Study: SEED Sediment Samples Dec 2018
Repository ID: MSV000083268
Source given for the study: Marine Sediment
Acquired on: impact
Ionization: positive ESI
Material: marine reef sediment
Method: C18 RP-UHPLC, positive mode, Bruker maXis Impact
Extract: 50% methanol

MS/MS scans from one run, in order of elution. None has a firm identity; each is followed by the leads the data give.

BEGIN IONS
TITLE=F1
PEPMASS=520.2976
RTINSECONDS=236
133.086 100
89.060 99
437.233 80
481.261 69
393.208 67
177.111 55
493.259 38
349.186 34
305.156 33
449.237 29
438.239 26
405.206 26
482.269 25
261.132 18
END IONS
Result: By mass alone: 133.086 C6H13O3+. Often a marker: 133.086 (polyethylene glycol unit); isomers are possible.

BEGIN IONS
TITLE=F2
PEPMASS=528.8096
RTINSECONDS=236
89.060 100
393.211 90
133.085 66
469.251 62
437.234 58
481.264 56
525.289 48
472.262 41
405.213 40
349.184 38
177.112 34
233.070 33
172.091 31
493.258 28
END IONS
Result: By mass alone: 89.060 C4H9O2+. Often a marker: 89.060 (polyethylene glycol unit); isomers are possible.

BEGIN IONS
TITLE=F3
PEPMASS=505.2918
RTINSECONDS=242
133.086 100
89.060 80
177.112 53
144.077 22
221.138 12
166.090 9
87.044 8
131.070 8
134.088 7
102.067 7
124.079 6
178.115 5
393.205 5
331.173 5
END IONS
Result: By mass alone: 133.086 C6H13O3+, 131.070 C6H11O3+, 89.060 C4H9O2+, 87.044 C4H7O2+. Often a marker: 133.086 (polyethylene glycol unit), 89.060 (polyethylene glycol unit); isomers are possible.

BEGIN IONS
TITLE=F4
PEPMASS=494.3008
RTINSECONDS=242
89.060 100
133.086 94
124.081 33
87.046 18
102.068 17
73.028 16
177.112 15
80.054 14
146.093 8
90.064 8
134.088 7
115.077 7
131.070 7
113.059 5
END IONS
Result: By mass alone: 133.086 C6H13O3+, 89.060 C4H9O2+, 73.028 C3H5O2+. Often a marker: 133.086 (polyethylene glycol unit), 89.060 (polyethylene glycol unit); isomers are possible.

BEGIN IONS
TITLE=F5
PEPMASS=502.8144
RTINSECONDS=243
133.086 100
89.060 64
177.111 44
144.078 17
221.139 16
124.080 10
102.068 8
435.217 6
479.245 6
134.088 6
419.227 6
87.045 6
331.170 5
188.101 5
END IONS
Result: By mass alone: 133.086 C6H13O3+, 89.060 C4H9O2+. Often a marker: 133.086 (polyethylene glycol unit), 89.060 (polyethylene glycol unit); isomers are possible.

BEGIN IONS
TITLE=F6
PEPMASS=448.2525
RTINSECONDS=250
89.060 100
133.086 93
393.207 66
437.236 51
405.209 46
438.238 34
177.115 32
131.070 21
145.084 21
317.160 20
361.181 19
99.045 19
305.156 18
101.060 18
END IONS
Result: By mass alone: 133.086 C6H13O3+, 101.060 C5H9O2+, 89.060 C4H9O2+. Often a marker: 133.086 (polyethylene glycol unit), 89.060 (polyethylene glycol unit); isomers are possible.

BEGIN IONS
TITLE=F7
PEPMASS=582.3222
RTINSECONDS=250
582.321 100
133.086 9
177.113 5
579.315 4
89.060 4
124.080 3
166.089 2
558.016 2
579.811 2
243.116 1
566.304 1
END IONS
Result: By mass alone: 133.086 C6H13O3+, 89.060 C4H9O2+. Often a marker: 133.086 (polyethylene glycol unit), 89.060 (polyethylene glycol unit); isomers are possible.

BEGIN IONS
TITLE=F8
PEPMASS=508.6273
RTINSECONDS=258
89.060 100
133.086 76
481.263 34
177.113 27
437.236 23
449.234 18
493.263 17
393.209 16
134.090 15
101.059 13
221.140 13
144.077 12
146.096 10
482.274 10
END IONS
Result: By mass alone: 146.096 C10H12N+, 133.086 C6H13O3+, 89.060 C4H9O2+. Often a marker: 133.086 (polyethylene glycol unit), 89.060 (polyethylene glycol unit); isomers are possible.

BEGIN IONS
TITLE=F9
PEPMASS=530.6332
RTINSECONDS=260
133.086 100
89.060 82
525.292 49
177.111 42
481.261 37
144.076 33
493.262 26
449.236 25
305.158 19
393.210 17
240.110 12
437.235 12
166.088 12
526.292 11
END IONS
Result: By mass alone: 133.086 C6H13O3+, 89.060 C4H9O2+. Often a marker: 133.086 (polyethylene glycol unit), 89.060 (polyethylene glycol unit); isomers are possible.

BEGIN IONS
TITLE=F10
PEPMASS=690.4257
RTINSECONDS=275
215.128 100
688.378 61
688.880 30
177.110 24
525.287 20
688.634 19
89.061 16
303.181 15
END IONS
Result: The ion is C31H64NO15+. This scan alone may not settle the call. Some main peaks are unassigned, so the spectrum may be mixed.

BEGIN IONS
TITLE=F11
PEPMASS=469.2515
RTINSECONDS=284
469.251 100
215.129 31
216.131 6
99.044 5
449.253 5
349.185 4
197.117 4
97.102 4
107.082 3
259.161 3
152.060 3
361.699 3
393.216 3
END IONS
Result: By mass alone: 107.082 C3H11N2O2+, 99.044 C5H7O2+.

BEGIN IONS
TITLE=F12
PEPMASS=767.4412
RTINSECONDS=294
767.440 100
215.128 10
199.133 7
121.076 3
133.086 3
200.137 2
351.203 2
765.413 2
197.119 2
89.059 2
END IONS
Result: By mass alone: 133.086 C6H13O3+, 121.076 C7H9N2+. Often a marker: 133.086 (polyethylene glycol unit); isomers are possible.

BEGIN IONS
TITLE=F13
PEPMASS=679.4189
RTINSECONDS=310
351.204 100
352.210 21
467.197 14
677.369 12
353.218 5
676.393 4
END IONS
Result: Best ion formula, uncertain: C40H56N4NaO4+.
Peak formulas, by exact mass: 351.204: C20H28N2NaO2+

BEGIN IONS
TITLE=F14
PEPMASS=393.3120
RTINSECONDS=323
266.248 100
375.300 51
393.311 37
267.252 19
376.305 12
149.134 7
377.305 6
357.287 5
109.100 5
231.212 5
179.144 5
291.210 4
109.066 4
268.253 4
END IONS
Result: Precursor loses H2O to 375.300. Ranked ion formulas (unconfirmed): C23H41N2O3+ (36% of fragment height). If right, neutral C23H40N2O3, [M+H]+. If C23H41N2O3+: peaks explained: 375.300 C23H39N2O2+, 266.248 C17H32NO+, 179.144 C12H19O+.

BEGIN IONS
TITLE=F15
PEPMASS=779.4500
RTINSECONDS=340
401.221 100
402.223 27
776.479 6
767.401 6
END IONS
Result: [2M+Na]+ of C24H30N2O2; best candidate, uncertain: N-[(5-benzamido-1,3,3-trimethylcyclohexyl)methyl]benzamide, CC1(C)CC(NC(=O)c2ccccc2)CC(C)(CNC(=O)c2ccccc2)C1. This ion alone may not settle the call.

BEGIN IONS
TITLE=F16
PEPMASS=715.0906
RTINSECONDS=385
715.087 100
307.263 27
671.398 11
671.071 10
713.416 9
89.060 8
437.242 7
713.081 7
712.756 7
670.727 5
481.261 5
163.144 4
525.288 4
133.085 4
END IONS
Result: By mass alone: 163.144 C7H19N2O2+, 89.060 C4H9O2+. Often a marker: 89.060 (polyethylene glycol unit); isomers are possible.

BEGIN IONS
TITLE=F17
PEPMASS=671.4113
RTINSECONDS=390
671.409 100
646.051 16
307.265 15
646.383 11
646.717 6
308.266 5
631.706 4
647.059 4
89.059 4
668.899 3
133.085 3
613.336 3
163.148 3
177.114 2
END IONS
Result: By mass alone: 163.148 C12H19+, 89.059 C4H9O2+. Often a marker: 89.059 (polyethylene glycol unit); isomers are possible.

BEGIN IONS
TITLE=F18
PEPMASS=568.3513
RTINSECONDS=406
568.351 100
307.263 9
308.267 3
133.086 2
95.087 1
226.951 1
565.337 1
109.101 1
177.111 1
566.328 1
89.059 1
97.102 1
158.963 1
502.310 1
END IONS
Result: By mass alone: 109.101 C8H13+, 97.102 C7H13+, 89.059 C4H9O2+.

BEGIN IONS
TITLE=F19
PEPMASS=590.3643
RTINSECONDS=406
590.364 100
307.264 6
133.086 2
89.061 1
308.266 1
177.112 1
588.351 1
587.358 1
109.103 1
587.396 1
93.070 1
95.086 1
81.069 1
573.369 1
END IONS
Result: By mass alone: 133.086 C6H13O3+, 95.086 C7H11+. Often a marker: 133.086 (polyethylene glycol unit); isomers are possible.

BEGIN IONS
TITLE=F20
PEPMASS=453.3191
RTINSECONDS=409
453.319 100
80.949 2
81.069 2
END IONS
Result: Best ion formula, uncertain: C24H46NaO6+. This scan alone may not settle the call.

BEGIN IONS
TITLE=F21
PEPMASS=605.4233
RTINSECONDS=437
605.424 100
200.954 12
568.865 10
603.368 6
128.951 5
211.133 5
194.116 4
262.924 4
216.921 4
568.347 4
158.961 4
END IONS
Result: Best ion formula, uncertain: C30H62NaO10+. This ion alone may not settle the call.

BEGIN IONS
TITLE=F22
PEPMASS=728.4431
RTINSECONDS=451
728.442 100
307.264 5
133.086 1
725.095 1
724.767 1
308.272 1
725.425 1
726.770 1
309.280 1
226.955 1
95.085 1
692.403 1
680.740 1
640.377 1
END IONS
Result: By mass alone: 133.086 C6H13O3+, 95.085 C7H11+. Often a marker: 133.086 (polyethylene glycol unit); isomers are possible.

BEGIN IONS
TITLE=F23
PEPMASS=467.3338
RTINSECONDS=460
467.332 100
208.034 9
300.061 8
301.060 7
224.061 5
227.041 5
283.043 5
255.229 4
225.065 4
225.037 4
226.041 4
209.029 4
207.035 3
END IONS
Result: Reads as siloxane background ion. This scan alone may not settle the call.

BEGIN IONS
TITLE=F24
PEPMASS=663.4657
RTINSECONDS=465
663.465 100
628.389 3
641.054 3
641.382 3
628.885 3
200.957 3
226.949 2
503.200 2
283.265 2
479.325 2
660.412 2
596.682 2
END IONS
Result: Best ion formula, uncertain: C33H68NaO11+. This ion alone may not settle the call.

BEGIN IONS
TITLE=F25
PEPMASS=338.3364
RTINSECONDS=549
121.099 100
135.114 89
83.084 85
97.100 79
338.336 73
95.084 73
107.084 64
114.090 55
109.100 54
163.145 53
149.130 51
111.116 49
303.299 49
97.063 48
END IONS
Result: Precursor loses H2O + NH3 to 303.299.

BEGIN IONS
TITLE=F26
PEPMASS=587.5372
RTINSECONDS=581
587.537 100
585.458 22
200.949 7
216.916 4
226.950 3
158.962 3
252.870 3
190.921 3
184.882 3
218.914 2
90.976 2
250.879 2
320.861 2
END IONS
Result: Reads as inorganic or metal-containing ion.

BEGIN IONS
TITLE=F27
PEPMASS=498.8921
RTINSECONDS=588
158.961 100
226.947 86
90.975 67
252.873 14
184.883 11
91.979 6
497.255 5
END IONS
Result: Reads as inorganic or metal-containing ion.

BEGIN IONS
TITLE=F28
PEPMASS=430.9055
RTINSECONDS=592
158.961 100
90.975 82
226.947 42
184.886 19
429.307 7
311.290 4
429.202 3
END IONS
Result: Reads as inorganic or metal-containing ion.

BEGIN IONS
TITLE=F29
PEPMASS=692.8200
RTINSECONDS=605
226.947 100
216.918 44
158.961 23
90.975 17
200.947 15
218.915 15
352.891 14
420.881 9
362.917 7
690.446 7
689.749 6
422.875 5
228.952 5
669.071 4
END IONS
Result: Reads as inorganic or metal-containing ion.
